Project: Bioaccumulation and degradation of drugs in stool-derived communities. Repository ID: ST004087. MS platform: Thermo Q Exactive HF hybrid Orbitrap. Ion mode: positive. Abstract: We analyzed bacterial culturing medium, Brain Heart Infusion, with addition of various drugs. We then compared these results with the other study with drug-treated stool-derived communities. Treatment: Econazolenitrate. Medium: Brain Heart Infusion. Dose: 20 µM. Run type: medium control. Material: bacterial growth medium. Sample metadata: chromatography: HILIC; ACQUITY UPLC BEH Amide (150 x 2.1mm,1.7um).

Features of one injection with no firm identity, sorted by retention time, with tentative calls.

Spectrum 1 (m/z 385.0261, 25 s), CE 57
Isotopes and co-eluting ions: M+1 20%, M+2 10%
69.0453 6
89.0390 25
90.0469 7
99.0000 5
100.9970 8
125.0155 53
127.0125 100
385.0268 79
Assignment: Small ions: 89.0390 C7H5+, 69.0453 C3H5N2+. No formula scored well. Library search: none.

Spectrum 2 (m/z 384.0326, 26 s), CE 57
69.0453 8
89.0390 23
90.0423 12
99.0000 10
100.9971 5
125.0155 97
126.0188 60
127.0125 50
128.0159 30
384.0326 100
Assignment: Small ions: 126.0188 C5H4NO3+, 89.0390 C7H5+, 69.0453 C3H5N2+. No formula scored well. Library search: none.

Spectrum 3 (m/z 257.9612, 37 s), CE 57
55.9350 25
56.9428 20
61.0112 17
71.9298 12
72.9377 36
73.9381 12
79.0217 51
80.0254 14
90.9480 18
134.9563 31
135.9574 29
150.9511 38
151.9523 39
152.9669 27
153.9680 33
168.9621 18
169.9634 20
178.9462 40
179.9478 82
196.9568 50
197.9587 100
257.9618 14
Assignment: Likely inorganic or metal-containing ion.

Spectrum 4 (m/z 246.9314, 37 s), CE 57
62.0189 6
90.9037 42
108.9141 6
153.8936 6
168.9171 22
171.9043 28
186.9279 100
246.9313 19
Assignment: Likely inorganic or metal-containing ion.

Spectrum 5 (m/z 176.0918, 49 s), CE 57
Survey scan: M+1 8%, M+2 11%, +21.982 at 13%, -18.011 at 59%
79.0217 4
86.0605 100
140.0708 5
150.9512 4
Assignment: Best ion formula, uncertain: C7H14NO4+. This spectrum alone may not be enough to confirm it.
Peak assignments: 140.0708: C7H10NO2+ loss of 2 H2O | 86.0605: C4H8NO+ loss of C3H6O3

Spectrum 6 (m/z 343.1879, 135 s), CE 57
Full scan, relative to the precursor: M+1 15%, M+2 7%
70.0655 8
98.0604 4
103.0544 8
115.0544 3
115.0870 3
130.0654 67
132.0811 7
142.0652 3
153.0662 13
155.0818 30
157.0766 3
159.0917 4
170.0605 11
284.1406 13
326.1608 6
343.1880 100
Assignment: Tentatively NC(N)=NCCCC1NC(=O)C(Cc2c[nH]c3ccccc23)NC1=O or a related isomer (C17H22N6O2, [M+H]+). Likely class: Indoles and derivatives.
Peak assignments: 343.1880: C17H23N6O2+ (precursor) | 284.1406: C16H18N3O2+ loss of CH5N3 | 170.0605: C11H8NO+ | 159.0917: C10H11N2+ | 157.0766: C10H9N2+ | 155.0818: C7H11N2O2+ | 153.0662: C7H9N2O2+ | 142.0652: C10H8N+ | 132.0811: C9H10N+ | 130.0654: C9H8N+ | 115.0870: C5H11N2O+ | 115.0544: C9H7+ | 103.0544: C8H7+ | 98.0604: C5H8NO+ | 70.0655: C4H8N+
Chance of each structure for C17H22N6O2 [M+H]+: NC(N)=NCCCC1NC(=O)C(Cc2c[nH]c3ccccc23)NC1=O: 0.63 | none of these: 0.37

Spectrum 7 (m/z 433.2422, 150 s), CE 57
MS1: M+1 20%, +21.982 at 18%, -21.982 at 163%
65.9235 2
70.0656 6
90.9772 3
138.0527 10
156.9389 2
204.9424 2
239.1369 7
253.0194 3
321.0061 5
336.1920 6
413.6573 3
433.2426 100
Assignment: Ion C20H34N4NaO5+, likely [M+Na]+ of C20H34N4O5; structure open. Likely class: Polypeptides. A better scan would help confirm this.
Peak assignments: 433.2426: C20H34N4NaO5+ (precursor) | 239.1369: C10H20N2NaO3+ | 138.0527: C5H9NNaO2+ | 70.0656: C4H8N+
Chance of each structure for C20H34N4O5 [M+Na]+: CC(C)C(N)C(=O)NC(C(=O)N1CCCC1C(=O)N1CCCC1C(=O)O)C(C)C: 0.27 | none of these: 0.73

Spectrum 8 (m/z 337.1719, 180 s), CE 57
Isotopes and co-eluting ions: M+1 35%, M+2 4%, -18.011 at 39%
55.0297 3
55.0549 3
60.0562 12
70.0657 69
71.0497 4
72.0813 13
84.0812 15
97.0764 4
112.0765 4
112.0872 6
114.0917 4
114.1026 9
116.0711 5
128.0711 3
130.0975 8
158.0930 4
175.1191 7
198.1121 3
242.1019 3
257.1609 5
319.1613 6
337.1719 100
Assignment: Mass differences fit C6H10O5 to 175.1191. Small ions: 158.0930 C6H12N3O2+, 130.0975 C5H12N3O+, 116.0711 C5H10NO2+, 114.1026 C5H12N3+, 114.0917 C6H12NO+, 112.0872 C5H10N3+, 112.0765 C6H10NO+, 97.0764 C5H9N2+, 84.0812 C5H10N+, 72.0813 C4H10N+, 71.0497 C4H7O+, 70.0657 C4H8N+. Often a marker: 84.0812 (lysine or pipecolate immonium), 70.0657 (proline immonium); isomers are possible. No formula scored well. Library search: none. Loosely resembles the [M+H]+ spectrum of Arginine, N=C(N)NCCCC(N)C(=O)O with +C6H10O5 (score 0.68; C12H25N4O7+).

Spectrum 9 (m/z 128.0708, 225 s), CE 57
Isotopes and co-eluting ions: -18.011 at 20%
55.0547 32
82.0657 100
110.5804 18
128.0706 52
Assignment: The ion is C6H10NO2+.
Peak assignments: 128.0706: C6H10NO2+ (precursor) | 82.0657: C5H8N+ loss of CH2O2 | 55.0547: C4H7+ loss of C2H3NO2
Chance of each structure: O=C(O)C1=NCCCC1 as [M+H]+: 0.31 | Isoguvacine, O=C(O)C1=CCNCC1 as [M+H]+: 0.07 | O=C(O)C1CCC(O)CN1 as [M+H-H2O]+: 0.04 | 4-Methylene-proline, C=C1CNC(C(=O)O)C1 as [M+H]+: 0.04 | none of these: 0.54

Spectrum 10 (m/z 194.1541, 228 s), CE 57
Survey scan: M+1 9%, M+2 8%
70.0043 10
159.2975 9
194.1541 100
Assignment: The ion is C12H20NO+. A better scan would help confirm this.
